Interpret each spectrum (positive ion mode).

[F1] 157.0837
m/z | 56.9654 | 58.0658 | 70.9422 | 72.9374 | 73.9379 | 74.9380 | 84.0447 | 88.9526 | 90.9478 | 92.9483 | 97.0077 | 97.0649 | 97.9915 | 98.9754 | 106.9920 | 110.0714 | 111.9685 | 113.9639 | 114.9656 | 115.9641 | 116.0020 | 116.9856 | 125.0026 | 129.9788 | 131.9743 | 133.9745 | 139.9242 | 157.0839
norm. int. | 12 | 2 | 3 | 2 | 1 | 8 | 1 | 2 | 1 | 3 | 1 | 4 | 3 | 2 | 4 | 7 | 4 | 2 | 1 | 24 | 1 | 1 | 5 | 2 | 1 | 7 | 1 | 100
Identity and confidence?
Ion formula C6H14NaO3+; adduct and structure open. Another ion of the same compound would help confirm this. Observed at 47 s.

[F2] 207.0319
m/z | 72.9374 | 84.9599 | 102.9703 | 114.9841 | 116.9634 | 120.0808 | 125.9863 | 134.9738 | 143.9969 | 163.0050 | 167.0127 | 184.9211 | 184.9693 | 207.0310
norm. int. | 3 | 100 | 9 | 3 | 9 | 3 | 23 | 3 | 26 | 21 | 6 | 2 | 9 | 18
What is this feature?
Likely inorganic or metal-containing ion. Estimated probability 0.80. Observed at 49 s.

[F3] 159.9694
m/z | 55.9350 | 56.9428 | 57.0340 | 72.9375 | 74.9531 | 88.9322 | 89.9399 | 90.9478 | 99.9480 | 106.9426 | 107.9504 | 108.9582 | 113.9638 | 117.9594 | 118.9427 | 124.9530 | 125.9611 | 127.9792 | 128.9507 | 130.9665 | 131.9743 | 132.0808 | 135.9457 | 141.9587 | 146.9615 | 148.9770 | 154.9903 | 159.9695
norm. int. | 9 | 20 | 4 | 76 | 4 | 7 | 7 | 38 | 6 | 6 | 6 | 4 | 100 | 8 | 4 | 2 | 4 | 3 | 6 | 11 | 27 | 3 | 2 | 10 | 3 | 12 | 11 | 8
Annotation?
Likely inorganic or metal-containing ion. Estimated probability 0.80. Observed at 47 s.

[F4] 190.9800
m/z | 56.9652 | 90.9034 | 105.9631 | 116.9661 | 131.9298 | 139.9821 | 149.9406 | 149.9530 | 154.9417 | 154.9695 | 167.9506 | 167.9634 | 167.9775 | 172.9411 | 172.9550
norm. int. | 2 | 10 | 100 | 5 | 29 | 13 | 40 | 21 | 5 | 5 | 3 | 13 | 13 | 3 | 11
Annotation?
Likely inorganic or metal-containing ion. Estimated probability 0.80. Observed at 46 s.

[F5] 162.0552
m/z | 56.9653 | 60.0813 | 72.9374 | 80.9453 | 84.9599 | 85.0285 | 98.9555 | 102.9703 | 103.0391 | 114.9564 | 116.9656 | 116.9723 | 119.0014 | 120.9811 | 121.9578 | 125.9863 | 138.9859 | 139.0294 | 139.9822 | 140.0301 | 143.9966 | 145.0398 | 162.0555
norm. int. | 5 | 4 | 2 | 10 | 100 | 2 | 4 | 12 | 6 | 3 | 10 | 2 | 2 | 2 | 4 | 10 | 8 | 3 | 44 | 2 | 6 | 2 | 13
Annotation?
Likely metal adduct ion. Estimated probability 0.53. Observed at 51 s.

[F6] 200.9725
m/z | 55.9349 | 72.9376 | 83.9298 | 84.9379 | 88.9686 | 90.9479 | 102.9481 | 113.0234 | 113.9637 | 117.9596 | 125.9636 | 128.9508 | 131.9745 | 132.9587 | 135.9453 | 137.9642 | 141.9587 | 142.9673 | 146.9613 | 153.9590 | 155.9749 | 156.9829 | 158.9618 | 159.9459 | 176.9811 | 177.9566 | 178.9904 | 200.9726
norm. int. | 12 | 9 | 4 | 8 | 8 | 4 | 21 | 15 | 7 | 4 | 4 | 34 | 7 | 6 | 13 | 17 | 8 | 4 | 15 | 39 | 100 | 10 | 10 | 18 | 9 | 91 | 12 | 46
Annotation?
Likely inorganic or metal-containing ion. Estimated probability 0.80. Observed at 45 s.

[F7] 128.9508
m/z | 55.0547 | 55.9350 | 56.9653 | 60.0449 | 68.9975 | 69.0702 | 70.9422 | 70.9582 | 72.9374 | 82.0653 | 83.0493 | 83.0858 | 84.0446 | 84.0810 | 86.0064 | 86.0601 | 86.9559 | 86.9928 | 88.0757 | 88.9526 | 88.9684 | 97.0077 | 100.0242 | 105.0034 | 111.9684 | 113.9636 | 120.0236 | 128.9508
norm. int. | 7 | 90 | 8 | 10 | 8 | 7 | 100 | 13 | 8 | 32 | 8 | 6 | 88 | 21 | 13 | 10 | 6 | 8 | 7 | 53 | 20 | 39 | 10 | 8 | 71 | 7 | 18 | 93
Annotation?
Likely inorganic or metal-containing ion. Estimated probability 0.80. Observed at 50 s.

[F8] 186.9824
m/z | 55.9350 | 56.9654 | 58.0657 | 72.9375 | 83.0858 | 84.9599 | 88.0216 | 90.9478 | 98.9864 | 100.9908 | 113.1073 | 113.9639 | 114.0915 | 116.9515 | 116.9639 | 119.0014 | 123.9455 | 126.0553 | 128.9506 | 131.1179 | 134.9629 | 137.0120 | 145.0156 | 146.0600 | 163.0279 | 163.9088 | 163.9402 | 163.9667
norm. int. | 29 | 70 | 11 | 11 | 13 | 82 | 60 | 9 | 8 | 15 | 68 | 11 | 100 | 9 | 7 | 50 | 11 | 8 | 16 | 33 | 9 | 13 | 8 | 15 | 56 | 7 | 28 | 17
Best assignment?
Likely inorganic or metal-containing ion. A better scan would help confirm this. Estimated probability 0.72. Observed at 49 s.

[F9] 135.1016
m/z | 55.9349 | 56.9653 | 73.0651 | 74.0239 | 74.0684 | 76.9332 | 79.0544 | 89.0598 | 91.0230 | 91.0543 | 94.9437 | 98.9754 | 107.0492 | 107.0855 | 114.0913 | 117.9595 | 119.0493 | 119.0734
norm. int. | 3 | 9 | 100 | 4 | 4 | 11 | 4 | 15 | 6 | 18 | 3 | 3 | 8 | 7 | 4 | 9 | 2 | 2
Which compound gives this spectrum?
Likely 2-(2-Ethoxyethoxy)ethanol, CCOCCOCCO (C6H14O3, [M+H]+). Likely class: Organooxygen compounds. Estimated probability 0.79. Observed at 47 s.
Structure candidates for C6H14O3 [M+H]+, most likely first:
- 2-(2-Ethoxyethoxy)ethanol, CCOCCOCCO: 79%
- other: 21%
Fragment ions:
- 73.0651 C4H9O+ (*CCOCC)
- 89.0598 C4H9O2+ (loss of C2H6O)

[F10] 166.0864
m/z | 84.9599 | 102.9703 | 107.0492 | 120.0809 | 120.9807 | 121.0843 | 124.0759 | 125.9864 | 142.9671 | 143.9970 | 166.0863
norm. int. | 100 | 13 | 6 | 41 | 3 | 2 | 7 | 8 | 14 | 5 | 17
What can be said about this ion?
Ion formula C9H12NO2+; adduct and structure open. Much of the strong signal is not assigned to this ion. Observed at 50 s.

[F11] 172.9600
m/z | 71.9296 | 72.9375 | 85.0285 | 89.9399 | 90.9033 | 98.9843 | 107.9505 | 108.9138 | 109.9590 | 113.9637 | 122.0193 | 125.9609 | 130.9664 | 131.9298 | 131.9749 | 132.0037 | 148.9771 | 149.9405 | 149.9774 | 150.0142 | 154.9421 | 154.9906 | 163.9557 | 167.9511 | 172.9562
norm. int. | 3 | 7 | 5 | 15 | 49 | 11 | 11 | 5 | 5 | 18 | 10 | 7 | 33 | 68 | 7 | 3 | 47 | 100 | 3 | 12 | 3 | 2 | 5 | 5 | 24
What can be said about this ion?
Likely inorganic or metal-containing ion. Estimated probability 0.80. Observed at 43 s.

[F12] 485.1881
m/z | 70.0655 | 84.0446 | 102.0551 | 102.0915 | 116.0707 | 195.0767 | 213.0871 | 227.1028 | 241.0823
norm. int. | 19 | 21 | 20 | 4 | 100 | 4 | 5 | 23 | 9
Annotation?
Best ion formula, uncertain: C20H29N4O10+. Estimated probability 0.89. Observed at 53 s.
Fragment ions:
- 70.0655 C4H8N+
- 84.0446 C4H6NO+
- 102.0551 C4H8NO2+
- 102.0915 C5H12NO+
- 116.0707 C5H10NO2+
- 195.0767 C9H11N2O3+
- 213.0871 C9H13N2O4+
- 227.1028 C10H15N2O4+
- 241.0823 C10H13N2O5+

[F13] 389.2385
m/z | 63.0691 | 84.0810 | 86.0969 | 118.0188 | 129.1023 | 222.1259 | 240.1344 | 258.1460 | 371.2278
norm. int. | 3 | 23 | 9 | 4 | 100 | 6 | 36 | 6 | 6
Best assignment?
Tentatively Glu-Lys-Leu, CC(C)CC(NC(=O)C(CCCCN)NC(=O)C(N)CCC(=O)O)C(=O)O or a related isomer (C17H32N4O6, [M+H]+). Estimated probability 0.50. Observed at 51 s.
Structure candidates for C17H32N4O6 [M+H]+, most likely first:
- Glu-Lys-Leu, CC(C)CC(NC(=O)C(CCCCN)NC(=O)C(N)CCC(=O)O)C(=O)O: 8%
- Glu-Lys-Ile, CCC(C)C(NC(=O)C(CCCCN)NC(=O)C(N)CCC(=O)O)C(=O)O: 5%
- other: 87%
Fragment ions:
- 84.0810 C5H10N+
- 86.0969 C5H12N+
- 129.1023 C6H13N2O+
- 240.1344 C11H18N3O3+ (loss of C6H15NO3)
- 371.2278 C17H31N4O5+ (loss of H2O)

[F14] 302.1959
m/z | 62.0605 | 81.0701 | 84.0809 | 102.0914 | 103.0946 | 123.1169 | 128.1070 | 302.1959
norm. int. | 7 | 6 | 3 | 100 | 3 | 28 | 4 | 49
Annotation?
[M+H]+ of C15H27NO5; best candidate, uncertain: CC1(C)CC(OC(=O)CCC(=O)O)CC(C)(C)N1CCO. Estimated probability 0.66. Observed at 43 s.
Structure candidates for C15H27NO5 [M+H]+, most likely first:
- CC1(C)CC(OC(=O)CCC(=O)O)CC(C)(C)N1CCO: 66%
- CC1(C)CC(O)CC(C)(C)N1CCOC(=O)CCC(=O)O: 5%
- CCON1C(C)(C)CC(OC(=O)CCC(=O)O)CC1(C)C: 4%
- CC(O)N1C(C)(C)CC(OC(=O)CCC(=O)O)CC1(C)C: 3%
- other: 22%
Fragment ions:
- 62.0605 C2H8NO+
- 81.0701 C6H9+
- 102.0914 C5H12NO+
- 123.1169 C9H15+ (loss of C6H13NO5)
- 302.1959 C15H28NO5+ precursor

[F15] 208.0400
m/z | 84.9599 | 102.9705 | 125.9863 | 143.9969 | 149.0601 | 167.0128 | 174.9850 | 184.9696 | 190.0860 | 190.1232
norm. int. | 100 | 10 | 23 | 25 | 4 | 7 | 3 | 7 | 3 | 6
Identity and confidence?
Likely inorganic or metal-containing ion. Estimated probability 0.80. Observed at 45 s.

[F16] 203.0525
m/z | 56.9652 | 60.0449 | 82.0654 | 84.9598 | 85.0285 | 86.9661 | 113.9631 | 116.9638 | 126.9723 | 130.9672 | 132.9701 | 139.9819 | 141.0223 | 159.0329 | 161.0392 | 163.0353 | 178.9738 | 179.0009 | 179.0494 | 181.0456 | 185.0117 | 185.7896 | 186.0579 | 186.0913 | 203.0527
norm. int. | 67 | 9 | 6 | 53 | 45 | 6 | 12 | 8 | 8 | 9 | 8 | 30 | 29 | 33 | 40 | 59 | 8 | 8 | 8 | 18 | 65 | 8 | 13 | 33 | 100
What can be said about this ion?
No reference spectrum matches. Formula: undetermined. By mass alone: 82.0654 C5H8N+, 60.0449 C2H6NO+. Observed at 46 s.

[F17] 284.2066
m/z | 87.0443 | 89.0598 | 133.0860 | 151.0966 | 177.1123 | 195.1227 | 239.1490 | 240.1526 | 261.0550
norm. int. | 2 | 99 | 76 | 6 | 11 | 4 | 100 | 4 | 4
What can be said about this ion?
[M+NH4]+ of C12H26O6; best candidate, uncertain: 3,6,9,12,15-Pentaoxaheptadecan-1-ol, CCOCCOCCOCCOCCOCCO. Likely class: Organooxygen compounds. Estimated probability 0.55. Observed at 53 s.
Structure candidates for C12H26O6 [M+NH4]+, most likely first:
- 3,6,9,12,15-Pentaoxaheptadecan-1-ol, CCOCCOCCOCCOCCOCCO: 55%
- other: 45%
Fragment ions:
- 89.0598 C4H9O2+ (loss of C8H21NO4)
- 133.0860 C6H13O3+ (loss of C6H17NO3)
- 151.0966 C6H15O4+ (loss of C6H15NO2)
- 239.1490 C10H23O6+ (loss of C2H7N)

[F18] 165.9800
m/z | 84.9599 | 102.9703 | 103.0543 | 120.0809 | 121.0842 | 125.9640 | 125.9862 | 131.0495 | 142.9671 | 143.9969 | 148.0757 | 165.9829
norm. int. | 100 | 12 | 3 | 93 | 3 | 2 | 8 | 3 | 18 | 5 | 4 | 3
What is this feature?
Likely inorganic or metal-containing ion. Estimated probability 0.80. Observed at 44 s.

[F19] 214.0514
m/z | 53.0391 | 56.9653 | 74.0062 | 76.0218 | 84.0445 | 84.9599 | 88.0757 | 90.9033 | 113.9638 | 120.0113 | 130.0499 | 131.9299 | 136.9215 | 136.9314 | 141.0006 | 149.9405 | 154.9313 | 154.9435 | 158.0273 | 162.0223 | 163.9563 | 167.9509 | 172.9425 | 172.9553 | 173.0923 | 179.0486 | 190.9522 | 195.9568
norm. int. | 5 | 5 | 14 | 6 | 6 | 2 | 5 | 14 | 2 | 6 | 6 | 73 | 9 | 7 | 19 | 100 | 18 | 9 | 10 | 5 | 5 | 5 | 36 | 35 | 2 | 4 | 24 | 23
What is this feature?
Likely metal adduct ion. Estimated probability 0.78. Observed at 44 s.

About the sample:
Species: Mus musculus
Mass spectrometer: Q Exactive
Preparation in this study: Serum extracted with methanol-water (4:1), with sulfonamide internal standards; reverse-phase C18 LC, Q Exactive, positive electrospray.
Material: serum
Extract: methanol-water (4:1)
Method: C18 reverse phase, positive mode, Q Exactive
Treatment: sleep deprivation
Strain: C57BL/6N
Study: ONR Primary - plasma
